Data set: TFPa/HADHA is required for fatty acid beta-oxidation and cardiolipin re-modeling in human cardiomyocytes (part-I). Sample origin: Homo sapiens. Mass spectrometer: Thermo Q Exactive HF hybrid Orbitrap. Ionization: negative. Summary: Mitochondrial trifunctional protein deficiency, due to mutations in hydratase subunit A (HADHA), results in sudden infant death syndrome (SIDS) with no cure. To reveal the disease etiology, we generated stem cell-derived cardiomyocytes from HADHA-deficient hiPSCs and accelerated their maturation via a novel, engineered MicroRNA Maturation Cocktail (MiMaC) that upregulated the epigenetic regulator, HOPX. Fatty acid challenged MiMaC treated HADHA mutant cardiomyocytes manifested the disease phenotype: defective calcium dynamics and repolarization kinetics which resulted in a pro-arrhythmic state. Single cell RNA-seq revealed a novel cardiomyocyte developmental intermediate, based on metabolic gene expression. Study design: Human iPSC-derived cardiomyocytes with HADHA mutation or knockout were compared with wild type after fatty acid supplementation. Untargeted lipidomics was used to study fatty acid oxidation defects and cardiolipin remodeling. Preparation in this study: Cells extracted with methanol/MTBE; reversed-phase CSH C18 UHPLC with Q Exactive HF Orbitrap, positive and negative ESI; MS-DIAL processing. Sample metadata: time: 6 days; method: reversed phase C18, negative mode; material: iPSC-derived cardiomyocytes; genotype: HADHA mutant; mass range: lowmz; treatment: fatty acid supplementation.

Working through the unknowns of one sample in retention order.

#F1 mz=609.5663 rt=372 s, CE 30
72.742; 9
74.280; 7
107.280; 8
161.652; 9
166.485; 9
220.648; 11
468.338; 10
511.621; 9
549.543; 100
The ion is C38H74NO4-. What was isolated is the M+1 isotope of that ion.

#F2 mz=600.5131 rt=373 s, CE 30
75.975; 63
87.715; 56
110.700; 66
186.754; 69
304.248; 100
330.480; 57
The ion is C36H71ClNO3-. This ion alone may not settle the call. Some main peaks are unassigned, so the spectrum may be mixed.

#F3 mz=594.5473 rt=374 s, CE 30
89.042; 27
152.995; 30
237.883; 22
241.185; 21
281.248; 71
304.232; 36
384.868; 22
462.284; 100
Best ion formula, uncertain: C37H72NO4-. This scan alone may not settle the call. Some main peaks are unassigned, so the spectrum may be mixed.

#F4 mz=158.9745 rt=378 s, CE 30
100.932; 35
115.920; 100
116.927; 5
Reads as inorganic or metal-containing ion.

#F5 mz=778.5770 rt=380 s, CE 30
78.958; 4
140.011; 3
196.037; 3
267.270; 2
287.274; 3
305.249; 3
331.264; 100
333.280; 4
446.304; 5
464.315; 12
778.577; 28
A weak lead: PE O-40:5, C45H82NO7P, [M-H]-.
Peak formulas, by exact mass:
- 331.264 = C22H35O2-
- 333.280 = C22H37O2-
- 446.304 = C23H45NO5P-
- 464.315 = C23H47NO6P-
- 778.577 = C45H81NO7P- (precursor)

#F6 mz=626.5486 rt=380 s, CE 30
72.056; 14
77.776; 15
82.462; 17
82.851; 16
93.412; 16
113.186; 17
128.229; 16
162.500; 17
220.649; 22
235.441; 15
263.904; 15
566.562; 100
Reads as inorganic or metal-containing ion. This scan alone may not settle the call.

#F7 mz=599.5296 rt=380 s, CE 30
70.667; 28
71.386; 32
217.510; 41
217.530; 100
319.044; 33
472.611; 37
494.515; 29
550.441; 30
The ion is C36H72ClN2O2-. This ion alone may not settle the call. Some main peaks are unassigned, so the spectrum may be mixed.

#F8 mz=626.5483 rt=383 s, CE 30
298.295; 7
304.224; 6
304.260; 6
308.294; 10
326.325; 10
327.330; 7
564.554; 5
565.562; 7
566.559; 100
Reads as inorganic or metal-containing ion.

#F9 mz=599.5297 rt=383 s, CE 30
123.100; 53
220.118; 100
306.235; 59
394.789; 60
The ion is C36H72ClN2O2-. This ion alone may not settle the call. Some main peaks are unassigned, so the spectrum may be mixed.

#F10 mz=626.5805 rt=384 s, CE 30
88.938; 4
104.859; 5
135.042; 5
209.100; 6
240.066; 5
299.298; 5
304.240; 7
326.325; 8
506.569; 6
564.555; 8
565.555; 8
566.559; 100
Reads as inorganic or metal-containing ion. The spectrum may be mixed.

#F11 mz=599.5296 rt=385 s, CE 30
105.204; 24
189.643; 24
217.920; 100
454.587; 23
The ion is C36H72ClN2O2-. This ion alone may not settle the call. Some main peaks are unassigned, so the spectrum may be mixed.

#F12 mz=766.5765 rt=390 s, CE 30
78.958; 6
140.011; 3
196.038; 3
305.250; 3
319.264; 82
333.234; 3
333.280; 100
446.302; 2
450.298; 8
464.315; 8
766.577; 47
Ion C44H81NO7P-, likely [M-H]- of C44H82NO7P; structure open.
Peak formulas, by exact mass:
- 319.264 = C21H35O2-
- 333.280 = C22H37O2-
- 450.298 = C22H45NO6P-
- 464.315 = C23H47NO6P-
- 766.577 = C44H81NO7P- (precursor)

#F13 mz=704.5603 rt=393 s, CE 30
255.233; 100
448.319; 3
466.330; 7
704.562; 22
Ion C39H79NO7P-, likely [M-H]- of C39H80NO7P; structure open. Class: Glycerophospholipids.
Peak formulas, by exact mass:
- 255.233 = C16H31O2-
- 466.330 = C23H49NO6P-
- 704.562 = C39H79NO7P- (precursor)

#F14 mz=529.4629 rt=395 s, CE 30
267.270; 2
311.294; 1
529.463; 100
[M-H]- of C35H62O3; probably Irganox 1076, CCCCCCCCCCCCCCCCCCOC(=O)CCc1cc(C(C)(C)C)c(O)c(C(C)(C)C)c1 or a near isomer. Class: Fatty Acyls.
Peak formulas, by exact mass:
- 267.270 = C18H35O-
- 529.463 = C35H61O3- (precursor)
Structure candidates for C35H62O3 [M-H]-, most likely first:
- Irganox 1076, CCCCCCCCCCCCCCCCCCOC(=O)CCc1cc(C(C)(C)C)c(O)c(C(C)(C)C)c1 0.33
- octadecyl 3-(2,3-ditert-butyl-4-hydroxyphenyl)propanoate, CCCCCCCCCCCCCCCCCCOC(=O)CCc1ccc(O)c(C(C)(C)C)c1C(C)(C)C 0.07
- octadecyl 3-(2,6-ditert-butyl-4-hydroxyphenyl)propanoate, CCCCCCCCCCCCCCCCCCOC(=O)CCc1c(C(C)(C)C)cc(O)cc1C(C)(C)C 0.06
- CCCCCCCCCCCC(CCCCCC)OC(=O)CCc1cc(C(C)(C)C)c(O)c(C(C)(C)C)c1 0.04
- octadecyl 3-(2,5-ditert-butyl-4-hydroxyphenyl)propanoate, CCCCCCCCCCCCCCCCCCOC(=O)CCc1cc(C(C)(C)C)c(O)cc1C(C)(C)C 0.03
- something else 0.47

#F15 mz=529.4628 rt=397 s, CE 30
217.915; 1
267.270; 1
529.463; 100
[M-H]- of C35H62O3; a weak lead is Irganox 1076, CCCCCCCCCCCCCCCCCCOC(=O)CCc1cc(C(C)(C)C)c(O)c(C(C)(C)C)c1 or something close to it. Class: Fatty Acyls. This scan alone may not settle the call.
Peak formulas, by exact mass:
- 267.270 = C18H35O-
- 529.463 = C35H61O3- (precursor)
Structure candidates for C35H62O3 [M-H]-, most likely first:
- Irganox 1076, CCCCCCCCCCCCCCCCCCOC(=O)CCc1cc(C(C)(C)C)c(O)c(C(C)(C)C)c1 0.27
- octadecyl 3-(2,3-ditert-butyl-4-hydroxyphenyl)propanoate, CCCCCCCCCCCCCCCCCCOC(=O)CCc1ccc(O)c(C(C)(C)C)c1C(C)(C)C 0.06
- octadecyl 3-(2,6-ditert-butyl-4-hydroxyphenyl)propanoate, CCCCCCCCCCCCCCCCCCOC(=O)CCc1c(C(C)(C)C)cc(O)cc1C(C)(C)C 0.05
- CCCCCCCCCCCC(CCCCCC)OC(=O)CCc1cc(C(C)(C)C)c(O)c(C(C)(C)C)c1 0.03
- octadecyl 3-(2,5-ditert-butyl-4-hydroxyphenyl)propanoate, CCCCCCCCCCCCCCCCCCOC(=O)CCc1cc(C(C)(C)C)c(O)cc1C(C)(C)C 0.03
- something else 0.56

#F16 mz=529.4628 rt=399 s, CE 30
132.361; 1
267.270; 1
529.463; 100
The ion is C35H61O3-. This scan alone may not settle the call.

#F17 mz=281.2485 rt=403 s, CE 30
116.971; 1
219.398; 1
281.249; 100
The ion is C18H33O2-. Possibly formed in the source.

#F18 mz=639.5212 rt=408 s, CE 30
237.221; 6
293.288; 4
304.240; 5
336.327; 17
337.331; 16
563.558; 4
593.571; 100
Reads as inorganic or metal-containing ion. This scan alone may not settle the call.

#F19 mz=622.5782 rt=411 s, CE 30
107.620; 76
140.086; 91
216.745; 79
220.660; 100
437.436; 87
Best ion formula, uncertain: C39H76NO4-. This scan alone may not settle the call. Some main peaks are unassigned, so the spectrum may be mixed.

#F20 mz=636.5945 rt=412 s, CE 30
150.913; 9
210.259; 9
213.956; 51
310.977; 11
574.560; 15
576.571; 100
Best ion formula, uncertain: C40H78NO4-.
Peak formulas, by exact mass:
- 576.571 = C38H74NO2- loss of C2H4O2

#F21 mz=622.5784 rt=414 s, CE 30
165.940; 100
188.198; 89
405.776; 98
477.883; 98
Best ion formula, uncertain: C39H76NO4-. This scan alone may not settle the call. Some main peaks are unassigned, so the spectrum may be mixed.

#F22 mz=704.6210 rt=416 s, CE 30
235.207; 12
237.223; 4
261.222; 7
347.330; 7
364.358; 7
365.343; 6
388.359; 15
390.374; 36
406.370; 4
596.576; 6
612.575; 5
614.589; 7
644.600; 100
A weak lead: Cer 42:3;O2, C42H79NO3, [M+CH3COO]-.
Peak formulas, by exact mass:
- 235.207 = C16H27O-
- 237.223 = C16H29O-
- 261.222 = C18H29O-
- 364.358 = C24H46NO-
- 365.343 = C24H45O2-
- 388.359 = C26H46NO-
- 390.374 = C26H48NO-
- 596.576 = C41H74NO-
- 614.589 = C41H76NO2- loss of C3H6O3
- 644.600 = C42H78NO3- loss of C2H4O2

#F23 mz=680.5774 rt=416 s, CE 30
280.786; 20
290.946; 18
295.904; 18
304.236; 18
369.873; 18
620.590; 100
Reads as inorganic or metal-containing ion.

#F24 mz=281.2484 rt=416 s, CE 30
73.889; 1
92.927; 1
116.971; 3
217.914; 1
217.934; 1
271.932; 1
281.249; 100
The ion is C18H33O2-. Possibly formed in the source.

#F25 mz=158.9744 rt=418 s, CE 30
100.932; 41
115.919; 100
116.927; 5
Reads as inorganic or metal-containing ion.

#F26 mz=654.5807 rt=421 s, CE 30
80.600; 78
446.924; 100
Reads as inorganic or metal-containing ion. This scan alone may not settle the call.

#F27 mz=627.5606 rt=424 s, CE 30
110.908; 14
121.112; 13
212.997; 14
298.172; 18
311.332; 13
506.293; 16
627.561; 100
The ion is C38H76ClN2O2-. This ion alone may not settle the call.

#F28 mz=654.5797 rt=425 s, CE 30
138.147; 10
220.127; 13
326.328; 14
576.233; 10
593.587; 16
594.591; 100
Reads as inorganic or metal-containing ion.

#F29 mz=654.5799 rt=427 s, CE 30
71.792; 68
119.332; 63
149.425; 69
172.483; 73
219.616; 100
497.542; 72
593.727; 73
Reads as inorganic or metal-containing ion. This scan alone may not settle the call.
